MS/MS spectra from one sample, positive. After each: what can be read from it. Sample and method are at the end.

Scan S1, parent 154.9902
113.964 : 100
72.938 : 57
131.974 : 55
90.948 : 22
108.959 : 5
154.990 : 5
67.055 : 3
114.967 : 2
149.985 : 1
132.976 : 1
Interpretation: Likely inorganic or metal-containing ion. RT = 383 s

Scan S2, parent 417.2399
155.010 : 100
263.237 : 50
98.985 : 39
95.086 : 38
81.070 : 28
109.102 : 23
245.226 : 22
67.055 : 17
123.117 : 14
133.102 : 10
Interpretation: Ion formula probably C21H38O6P+. RT = 385 s.
Structure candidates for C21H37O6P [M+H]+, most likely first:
CPA(18:2(9Z,12Z)/0:0), CCCCCC=CCC=CCCCCCCCC(=O)OCC1COP(=O)(O)O1, p=0.43
something else, p=0.57
Fragment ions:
263.237: C18H31O+ (loss of C3H7O5P)
245.226: C18H29+ (loss of C3H9O6P)
155.010: C3H8O5P+
133.102: C10H13+
123.117: C9H15+
109.102: C8H13+
98.985: H4O4P+
95.086: C7H11+
81.070: C6H9+
67.055: C5H7+

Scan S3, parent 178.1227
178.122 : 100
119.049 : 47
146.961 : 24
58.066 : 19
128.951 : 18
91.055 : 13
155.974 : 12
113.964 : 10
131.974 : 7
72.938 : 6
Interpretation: Ion formula C11H16NO+; adduct and structure open. RT = 389 s

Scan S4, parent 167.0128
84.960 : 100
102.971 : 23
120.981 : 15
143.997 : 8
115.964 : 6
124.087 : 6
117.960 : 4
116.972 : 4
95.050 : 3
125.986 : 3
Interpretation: Likely inorganic or metal-containing ion. RT = 391 s

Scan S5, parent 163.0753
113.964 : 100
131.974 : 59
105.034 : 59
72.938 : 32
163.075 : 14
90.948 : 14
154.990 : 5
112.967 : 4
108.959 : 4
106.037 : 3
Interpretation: Ion formula C10H11O2+; adduct and structure open. Some main peaks are unassigned, so the spectrum may be mixed. RT = 392 s

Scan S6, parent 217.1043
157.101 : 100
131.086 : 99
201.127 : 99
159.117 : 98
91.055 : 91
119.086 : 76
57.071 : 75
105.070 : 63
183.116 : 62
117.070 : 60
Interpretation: Neutral losses: H2S to 183.116. Fragments with one fitting formula: 159.117 C12H15+, 157.101 C12H13+, 131.086 C10H11+, 119.086 C9H11+, 117.070 C9H9+, 105.070 C8H9+, 91.055 C7H7+. Often a marker: 91.055 (benzyl or tropylium); isomers are possible. No confident formula. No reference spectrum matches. RT = 395 s

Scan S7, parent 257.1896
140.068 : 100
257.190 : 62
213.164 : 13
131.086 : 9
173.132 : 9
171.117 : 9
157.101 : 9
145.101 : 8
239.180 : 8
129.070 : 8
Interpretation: Ion formula C18H25O+; adduct and structure open. Some main peaks are unassigned, so the spectrum may be mixed. RT = 395 s

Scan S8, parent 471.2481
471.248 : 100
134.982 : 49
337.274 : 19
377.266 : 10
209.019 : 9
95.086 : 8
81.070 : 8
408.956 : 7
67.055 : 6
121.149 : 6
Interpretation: [M+Na]+ of C22H41O7P; a weak lead is CCCCCC=CCC=CCCCCCCCC(=O)OCC(O)COP(=O)(O)OC or something close to it. Likely class: Glycerophospholipids. RT = 399 s.
Structure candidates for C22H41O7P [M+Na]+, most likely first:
CCCCCC=CCC=CCCCCCCCC(=O)OCC(O)COP(=O)(O)OC, p=0.53
CCCCCC=CCC=CCCCCCCCC(=O)OC(CO)COP(=O)(O)OC (in silico), p=0.04
something else, p=0.43
Fragment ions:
471.248: C22H41NaO7P+ (precursor)
377.266: C21H38NaO4+ (loss of CH3O3P)
337.274: C21H37O3+ (loss of CH4NaO4P)
209.019: C4H11NaO6P+
134.982: CH5NaO4P+
95.086: C7H11+
81.070: C6H9+
67.055: C5H7+

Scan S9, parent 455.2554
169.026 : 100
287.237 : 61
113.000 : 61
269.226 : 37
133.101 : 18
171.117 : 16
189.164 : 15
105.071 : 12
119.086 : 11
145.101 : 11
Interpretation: Fragments with one fitting formula: 171.117 C13H15+, 145.101 C11H13+, 133.101 C10H13+, 119.086 C9H11+. No confident formula. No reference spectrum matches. RT = 399 s

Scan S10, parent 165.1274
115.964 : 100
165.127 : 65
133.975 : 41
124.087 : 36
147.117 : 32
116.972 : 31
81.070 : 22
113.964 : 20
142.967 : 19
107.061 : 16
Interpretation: Ion formula probably C11H17O+. Some main peaks are unassigned, so the spectrum may be mixed. RT = 401 s

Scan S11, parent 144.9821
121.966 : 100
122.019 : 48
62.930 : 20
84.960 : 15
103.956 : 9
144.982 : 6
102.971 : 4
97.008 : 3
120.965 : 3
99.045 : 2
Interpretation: Likely inorganic or metal-containing ion. RT = 402 s

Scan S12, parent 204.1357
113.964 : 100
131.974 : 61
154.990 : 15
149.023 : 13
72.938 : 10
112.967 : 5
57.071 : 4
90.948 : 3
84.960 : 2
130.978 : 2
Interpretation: Ion formula C11H19NNaO+; adduct and structure open. Another ion of the same compound would help confirm this. Some main peaks are unassigned, so the spectrum may be mixed. RT = 403 s

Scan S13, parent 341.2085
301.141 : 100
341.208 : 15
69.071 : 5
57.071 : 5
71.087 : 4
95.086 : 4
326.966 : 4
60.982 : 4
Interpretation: Ion formula C20H30NaO3+; adduct and structure open. Another ion of the same compound would help confirm this. Some main peaks are unassigned, so the spectrum may be mixed. RT = 403 s

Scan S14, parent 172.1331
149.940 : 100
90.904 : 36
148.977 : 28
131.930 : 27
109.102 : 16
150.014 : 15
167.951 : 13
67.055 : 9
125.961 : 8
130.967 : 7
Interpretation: Ion formula probably C9H18NO2+. Some main peaks are unassigned, so the spectrum may be mixed. RT = 407 s

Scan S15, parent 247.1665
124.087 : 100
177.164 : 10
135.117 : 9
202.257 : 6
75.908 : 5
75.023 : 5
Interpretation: Ion formula C12H19N6+; adduct and structure open. A better scan would help confirm this. RT = 407 s.
Fragment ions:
124.087: C6H10N3+ (loss of C6H9N3)

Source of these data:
Sample origin: Rattus norvegicus
MS platform: Q Exactive
Method: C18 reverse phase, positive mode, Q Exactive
Material: blood plasma
Treatment: control diet
Latitude and longitude as deposited: 42.06 N, 87.67 W
Strain: Sprague Dawley
Sleep: sleep deprivation
Extract: methanol-water methanol-water (4:1)
Time: time point 4
Dataset: ONR Primary - Stool and Plasma
Tags: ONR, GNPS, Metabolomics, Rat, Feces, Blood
